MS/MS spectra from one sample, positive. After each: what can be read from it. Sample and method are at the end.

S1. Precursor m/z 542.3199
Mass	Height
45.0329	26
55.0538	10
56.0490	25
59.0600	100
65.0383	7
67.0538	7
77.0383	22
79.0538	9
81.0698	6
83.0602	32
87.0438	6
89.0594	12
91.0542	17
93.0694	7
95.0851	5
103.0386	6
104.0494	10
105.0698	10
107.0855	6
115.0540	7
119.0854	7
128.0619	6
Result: Small ions: 119.0854 C9H11+, 115.0540 C9H7+, 107.0855 C8H11+, 105.0698 C8H9+, 104.0494 C7H6N+, 103.0386 C4H7O3+, 91.0542 C7H7+, 89.0594 C4H9O2+, 87.0438 C4H7O2+, 83.0602 C4H7N2+, 81.0698 C6H9+, 79.0538 C6H7+, 77.0383 C6H5+, 67.0538 C5H7+, 65.0383 C5H5+, 59.0600 C2H7N2+. Commonly read as 91.0542 (benzyl or tropylium), though other structures fit. RT = 447 s

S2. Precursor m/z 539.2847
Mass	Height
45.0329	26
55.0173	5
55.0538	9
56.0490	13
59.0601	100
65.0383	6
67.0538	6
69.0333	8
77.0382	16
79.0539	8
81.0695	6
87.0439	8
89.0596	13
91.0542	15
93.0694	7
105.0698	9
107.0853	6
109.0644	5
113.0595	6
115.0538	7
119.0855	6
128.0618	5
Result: Small ions: 119.0855 C9H11+, 113.0595 C6H9O2+, 109.0644 C7H9O+, 107.0853 C8H11+, 105.0698 C8H9+, 91.0542 C7H7+, 89.0596 C4H9O2+, 87.0439 C4H7O2+, 81.0695 C6H9+, 79.0539 C6H7+, 77.0382 C6H5+, 69.0333 C4H5O+, 65.0383 C5H5+, 59.0601 C2H7N2+. RT = 439 s

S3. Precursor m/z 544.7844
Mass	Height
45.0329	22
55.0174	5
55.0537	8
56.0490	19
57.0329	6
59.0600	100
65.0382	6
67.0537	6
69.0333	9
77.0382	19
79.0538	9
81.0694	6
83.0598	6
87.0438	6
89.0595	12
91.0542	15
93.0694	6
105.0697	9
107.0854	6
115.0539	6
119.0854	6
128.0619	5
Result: Small ions: 119.0854 C9H11+, 115.0539 C9H7+, 107.0854 C8H11+, 105.0697 C8H9+, 91.0542 C7H7+, 89.0595 C4H9O2+, 87.0438 C4H7O2+, 77.0382 C6H5+, 69.0333 C4H5O+, 65.0382 C5H5+, 59.0600 C2H7N2+, 55.0174 C3H3O+. Commonly read as 91.0542 (benzyl or tropylium), though other structures fit. RT = 440 s

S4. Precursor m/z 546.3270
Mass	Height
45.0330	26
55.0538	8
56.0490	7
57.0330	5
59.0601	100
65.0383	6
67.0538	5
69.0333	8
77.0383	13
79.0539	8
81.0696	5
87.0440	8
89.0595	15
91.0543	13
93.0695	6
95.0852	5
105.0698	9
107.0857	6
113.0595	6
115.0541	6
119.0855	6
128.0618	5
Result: Small ions: 119.0855 C9H11+, 115.0541 C9H7+, 113.0595 C6H9O2+, 107.0857 C8H11+, 105.0698 C8H9+, 91.0543 C7H7+, 89.0595 C4H9O2+, 87.0440 C4H7O2+, 81.0696 C6H9+, 79.0539 C6H7+, 77.0383 C6H5+, 69.0333 C4H5O+, 65.0383 C5H5+, 59.0601 C2H7N2+, 55.0538 C4H7+. RT = 438 s

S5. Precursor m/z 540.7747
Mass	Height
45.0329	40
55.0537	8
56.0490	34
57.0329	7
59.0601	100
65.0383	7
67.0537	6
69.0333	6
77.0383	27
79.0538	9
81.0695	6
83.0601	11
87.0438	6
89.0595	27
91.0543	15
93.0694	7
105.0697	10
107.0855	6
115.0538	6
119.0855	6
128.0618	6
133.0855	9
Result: Small ions: 119.0855 C9H11+, 107.0855 C8H11+, 105.0697 C8H9+, 91.0543 C7H7+, 89.0595 C4H9O2+, 87.0438 C4H7O2+, 83.0601 C4H7N2+, 79.0538 C6H7+, 77.0383 C6H5+, 69.0333 C4H5O+, 65.0383 C5H5+, 59.0601 C2H7N2+. Commonly read as 89.0595 (polyethylene glycol unit), though other structures fit. RT = 441 s

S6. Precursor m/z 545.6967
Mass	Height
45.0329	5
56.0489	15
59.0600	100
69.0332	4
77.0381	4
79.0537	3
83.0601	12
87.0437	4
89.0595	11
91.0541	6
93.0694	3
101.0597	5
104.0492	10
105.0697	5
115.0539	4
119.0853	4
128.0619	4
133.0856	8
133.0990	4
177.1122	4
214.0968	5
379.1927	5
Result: Small ions: 104.0492 C7H6N+, 91.0541 C7H7+, 89.0595 C4H9O2+, 83.0601 C4H7N2+, 59.0600 C2H7N2+. RT = 440 s

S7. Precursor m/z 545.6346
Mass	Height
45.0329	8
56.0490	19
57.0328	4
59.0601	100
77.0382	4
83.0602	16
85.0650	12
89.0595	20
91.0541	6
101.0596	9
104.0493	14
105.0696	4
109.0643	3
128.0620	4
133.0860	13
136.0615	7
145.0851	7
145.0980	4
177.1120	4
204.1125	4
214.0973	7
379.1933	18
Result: Small ions: 136.0615 C5H6N5+, 104.0493 C7H6N+, 101.0596 C5H9O2+, 91.0541 C7H7+, 89.0595 C4H9O2+, 85.0650 C5H9O+, 83.0602 C4H7N2+, 59.0601 C2H7N2+. Commonly read as 89.0595 (polyethylene glycol unit), though other structures fit. RT = 443 s

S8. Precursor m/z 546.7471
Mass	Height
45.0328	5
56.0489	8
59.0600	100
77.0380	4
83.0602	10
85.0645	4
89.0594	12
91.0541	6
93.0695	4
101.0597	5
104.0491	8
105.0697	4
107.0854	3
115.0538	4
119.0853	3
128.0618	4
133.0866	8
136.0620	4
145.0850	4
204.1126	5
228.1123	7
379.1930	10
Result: Small ions: 104.0491 C7H6N+, 91.0541 C7H7+, 89.0594 C4H9O2+, 83.0602 C4H7N2+, 59.0600 C2H7N2+. RT = 446 s

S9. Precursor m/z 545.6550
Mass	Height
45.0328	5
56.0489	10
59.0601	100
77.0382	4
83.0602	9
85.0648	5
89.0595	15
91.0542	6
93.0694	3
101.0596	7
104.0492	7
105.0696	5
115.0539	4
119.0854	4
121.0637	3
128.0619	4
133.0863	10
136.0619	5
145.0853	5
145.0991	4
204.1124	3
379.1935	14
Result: Small ions: 136.0619 C5H6N5+, 104.0492 C7H6N+, 101.0596 C5H9O2+, 91.0542 C7H7+, 89.0595 C4H9O2+, 85.0648 C5H9O+, 83.0602 C4H7N2+, 59.0601 C2H7N2+. Commonly read as 89.0595 (polyethylene glycol unit), though other structures fit. RT = 445 s

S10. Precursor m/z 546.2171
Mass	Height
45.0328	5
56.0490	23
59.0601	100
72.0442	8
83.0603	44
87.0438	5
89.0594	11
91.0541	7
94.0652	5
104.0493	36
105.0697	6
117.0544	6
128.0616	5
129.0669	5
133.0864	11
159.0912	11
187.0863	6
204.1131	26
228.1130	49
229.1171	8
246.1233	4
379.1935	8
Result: Small ions: 117.0544 C5H9O3+, 105.0697 C8H9+, 104.0493 C7H6N+, 91.0541 C7H7+, 89.0594 C4H9O2+, 83.0603 C4H7N2+, 72.0442 C3H6NO+, 59.0601 C2H7N2+. RT = 448 s

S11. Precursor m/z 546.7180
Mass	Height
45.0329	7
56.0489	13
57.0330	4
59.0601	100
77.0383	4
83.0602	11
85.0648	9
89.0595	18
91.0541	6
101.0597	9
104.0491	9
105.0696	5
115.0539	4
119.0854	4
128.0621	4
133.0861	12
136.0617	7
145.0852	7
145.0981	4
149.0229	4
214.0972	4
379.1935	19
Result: Small ions: 136.0617 C5H6N5+, 104.0491 C7H6N+, 101.0597 C5H9O2+, 91.0541 C7H7+, 89.0595 C4H9O2+, 85.0648 C5H9O+, 83.0602 C4H7N2+, 59.0601 C2H7N2+. Commonly read as 89.0595 (polyethylene glycol unit), though other structures fit. RT = 444 s

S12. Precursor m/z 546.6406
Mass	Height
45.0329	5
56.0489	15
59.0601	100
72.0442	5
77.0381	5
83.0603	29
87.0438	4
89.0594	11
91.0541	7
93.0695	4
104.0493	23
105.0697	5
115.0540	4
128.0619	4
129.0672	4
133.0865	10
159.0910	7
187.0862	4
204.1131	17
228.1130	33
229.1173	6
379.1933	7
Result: Small ions: 105.0697 C8H9+, 104.0493 C7H6N+, 91.0541 C7H7+, 89.0594 C4H9O2+, 83.0603 C4H7N2+, 59.0601 C2H7N2+. RT = 447 s

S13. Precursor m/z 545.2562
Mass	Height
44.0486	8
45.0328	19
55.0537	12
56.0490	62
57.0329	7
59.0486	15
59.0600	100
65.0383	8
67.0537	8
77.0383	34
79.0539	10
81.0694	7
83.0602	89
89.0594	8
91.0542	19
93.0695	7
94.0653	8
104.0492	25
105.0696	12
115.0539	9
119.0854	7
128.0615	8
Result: Small ions: 119.0854 C9H11+, 115.0539 C9H7+, 105.0696 C8H9+, 104.0492 C7H6N+, 94.0653 C6H8N+, 93.0695 C7H9+, 91.0542 C7H7+, 89.0594 C4H9O2+, 83.0602 C4H7N2+, 79.0539 C6H7+, 77.0383 C6H5+, 65.0383 C5H5+, 59.0600 C2H7N2+. Commonly read as 91.0542 (benzyl or tropylium), though other structures fit. RT = 449 s

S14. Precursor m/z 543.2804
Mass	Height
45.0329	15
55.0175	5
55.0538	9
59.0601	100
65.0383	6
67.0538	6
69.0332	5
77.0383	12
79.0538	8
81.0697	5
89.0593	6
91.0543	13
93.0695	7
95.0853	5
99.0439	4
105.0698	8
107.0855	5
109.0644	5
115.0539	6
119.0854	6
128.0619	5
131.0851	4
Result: Small ions: 119.0854 C9H11+, 115.0539 C9H7+, 107.0855 C8H11+, 105.0698 C8H9+, 91.0543 C7H7+, 89.0593 C4H9O2+, 81.0697 C6H9+, 79.0538 C6H7+, 77.0383 C6H5+, 67.0538 C5H7+, 65.0383 C5H5+, 59.0601 C2H7N2+. RT = 436 s

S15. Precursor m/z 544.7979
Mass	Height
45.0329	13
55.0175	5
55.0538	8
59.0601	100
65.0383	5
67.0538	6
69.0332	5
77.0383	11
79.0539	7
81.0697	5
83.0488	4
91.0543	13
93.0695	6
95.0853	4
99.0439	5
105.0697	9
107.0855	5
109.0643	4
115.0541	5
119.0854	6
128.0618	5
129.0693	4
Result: Small ions: 119.0854 C9H11+, 115.0541 C9H7+, 107.0855 C8H11+, 105.0697 C8H9+, 93.0695 C7H9+, 91.0543 C7H7+, 81.0697 C6H9+, 79.0539 C6H7+, 77.0383 C6H5+, 65.0383 C5H5+, 59.0601 C2H7N2+. RT = 434 s

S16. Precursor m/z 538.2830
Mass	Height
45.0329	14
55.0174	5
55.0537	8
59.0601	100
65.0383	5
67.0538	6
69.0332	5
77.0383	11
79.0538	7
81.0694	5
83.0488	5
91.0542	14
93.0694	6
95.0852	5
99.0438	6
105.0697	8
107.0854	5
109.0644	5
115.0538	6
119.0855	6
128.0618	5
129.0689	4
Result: Small ions: 119.0855 C9H11+, 107.0854 C8H11+, 105.0697 C8H9+, 99.0438 C5H7O2+, 91.0542 C7H7+, 79.0538 C6H7+, 77.0383 C6H5+, 65.0383 C5H5+, 59.0601 C2H7N2+. RT = 434 s

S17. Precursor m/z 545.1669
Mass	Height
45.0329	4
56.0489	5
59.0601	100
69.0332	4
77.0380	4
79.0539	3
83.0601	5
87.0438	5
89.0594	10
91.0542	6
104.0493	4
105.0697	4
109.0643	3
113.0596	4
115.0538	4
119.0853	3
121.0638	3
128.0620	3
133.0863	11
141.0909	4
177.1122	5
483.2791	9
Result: Small ions: 91.0542 C7H7+, 89.0594 C4H9O2+, 87.0438 C4H7O2+, 59.0601 C2H7N2+. RT = 439 s

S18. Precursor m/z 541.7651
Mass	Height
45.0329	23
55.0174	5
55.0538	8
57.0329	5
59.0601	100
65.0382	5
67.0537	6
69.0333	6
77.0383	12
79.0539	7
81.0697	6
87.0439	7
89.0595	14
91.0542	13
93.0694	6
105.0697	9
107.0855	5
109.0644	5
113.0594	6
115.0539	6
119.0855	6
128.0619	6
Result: Small ions: 119.0855 C9H11+, 115.0539 C9H7+, 113.0594 C6H9O2+, 107.0855 C8H11+, 105.0697 C8H9+, 91.0542 C7H7+, 89.0595 C4H9O2+, 87.0439 C4H7O2+, 81.0697 C6H9+, 79.0539 C6H7+, 77.0383 C6H5+, 69.0333 C4H5O+, 65.0382 C5H5+, 59.0601 C2H7N2+, 55.0174 C3H3O+. RT = 437 s

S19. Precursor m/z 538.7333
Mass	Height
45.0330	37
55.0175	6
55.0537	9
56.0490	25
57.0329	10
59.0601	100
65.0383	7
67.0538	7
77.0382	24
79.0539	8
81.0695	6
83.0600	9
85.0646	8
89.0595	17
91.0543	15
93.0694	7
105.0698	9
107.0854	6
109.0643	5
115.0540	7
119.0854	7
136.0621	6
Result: Small ions: 136.0621 C5H6N5+, 119.0854 C9H11+, 115.0540 C9H7+, 107.0854 C8H11+, 105.0698 C8H9+, 91.0543 C7H7+, 89.0595 C4H9O2+, 85.0646 C5H9O+, 83.0600 C4H7N2+, 81.0695 C6H9+, 79.0539 C6H7+, 77.0382 C6H5+, 67.0538 C5H7+, 65.0383 C5H5+, 59.0601 C2H7N2+, 55.0175 C3H3O+. Commonly read as 91.0543 (benzyl or tropylium), 89.0595 (polyethylene glycol unit), though other structures fit. RT = 444 s

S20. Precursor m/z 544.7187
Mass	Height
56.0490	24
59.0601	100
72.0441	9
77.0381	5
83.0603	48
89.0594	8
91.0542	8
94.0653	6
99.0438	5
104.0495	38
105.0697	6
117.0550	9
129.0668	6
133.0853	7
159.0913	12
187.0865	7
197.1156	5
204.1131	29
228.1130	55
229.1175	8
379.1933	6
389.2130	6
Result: Small ions: 117.0550 C5H9O3+, 105.0697 C8H9+, 104.0495 C7H6N+, 94.0653 C6H8N+, 91.0542 C7H7+, 89.0594 C4H9O2+, 83.0603 C4H7N2+, 72.0441 C3H6NO+, 59.0601 C2H7N2+. RT = 449 s

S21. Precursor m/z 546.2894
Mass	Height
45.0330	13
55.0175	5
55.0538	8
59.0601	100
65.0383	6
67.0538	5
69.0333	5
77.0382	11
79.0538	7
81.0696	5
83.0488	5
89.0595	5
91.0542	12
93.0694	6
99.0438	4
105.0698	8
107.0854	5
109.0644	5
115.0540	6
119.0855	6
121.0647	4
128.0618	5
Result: Small ions: 119.0855 C9H11+, 115.0540 C9H7+, 107.0854 C8H11+, 105.0698 C8H9+, 91.0542 C7H7+, 81.0696 C6H9+, 79.0538 C6H7+, 77.0382 C6H5+, 67.0538 C5H7+, 65.0383 C5H5+, 59.0601 C2H7N2+, 55.0538 C4H7+. RT = 435 s

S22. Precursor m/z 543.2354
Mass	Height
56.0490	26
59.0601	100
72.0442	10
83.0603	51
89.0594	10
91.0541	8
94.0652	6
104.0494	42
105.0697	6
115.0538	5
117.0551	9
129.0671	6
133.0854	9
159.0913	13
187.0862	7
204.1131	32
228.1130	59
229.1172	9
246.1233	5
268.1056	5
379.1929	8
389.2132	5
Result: Small ions: 117.0551 C5H9O3+, 105.0697 C8H9+, 104.0494 C7H6N+, 94.0652 C6H8N+, 91.0541 C7H7+, 89.0594 C4H9O2+, 83.0603 C4H7N2+, 72.0442 C3H6NO+, 59.0601 C2H7N2+. RT = 449 s

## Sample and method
Species named by the depositors: Water
Study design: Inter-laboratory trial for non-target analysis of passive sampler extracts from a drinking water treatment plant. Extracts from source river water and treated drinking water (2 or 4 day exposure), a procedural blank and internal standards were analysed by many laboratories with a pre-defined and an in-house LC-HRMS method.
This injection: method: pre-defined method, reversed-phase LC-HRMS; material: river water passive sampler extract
Tags: Network
